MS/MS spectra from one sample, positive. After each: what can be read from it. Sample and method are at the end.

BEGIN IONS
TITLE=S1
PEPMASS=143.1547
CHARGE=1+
72.081 233 C4H10N+ loss of C4H9N
79.018 73
84.960 453
85.029 102
85.076 88 C4H9N2+ loss of C4H10
98.097 73 C6H12N+ loss of C2H7N
99.044 108
100.112 500 C6H14N+ loss of C2H5N
102.013 70
114.115 999
115.119 76
120.024 293
121.966 98
143.155 149 C8H19N2+ precursor
END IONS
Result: C8H19N2+; most likely C8H18N2 as [M+H]+. No structure assigned. Confidence 0.84. It comes off at 169 s.

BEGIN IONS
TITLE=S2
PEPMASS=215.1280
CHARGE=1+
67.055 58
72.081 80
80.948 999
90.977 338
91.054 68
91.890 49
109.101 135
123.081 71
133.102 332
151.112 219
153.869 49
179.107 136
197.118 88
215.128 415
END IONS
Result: C11H19O4+; most likely C11H18O4 as [M+H]+. No structure assigned. Some main peaks are unassigned, so the spectrum may be mixed. It comes off at 167 s.

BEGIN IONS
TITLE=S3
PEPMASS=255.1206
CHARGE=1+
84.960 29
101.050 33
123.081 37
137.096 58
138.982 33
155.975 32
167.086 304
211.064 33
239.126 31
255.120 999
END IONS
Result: The ion is C11H20NaO5+. This ion alone may not settle the call. It comes off at 173 s.

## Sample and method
Sample origin: Homo sapiens
Mass spectrometer: Q Exactive
Study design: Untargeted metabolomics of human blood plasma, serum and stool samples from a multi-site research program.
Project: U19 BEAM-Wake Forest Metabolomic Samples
Tags: Serum, Plasma, Fecal
Repository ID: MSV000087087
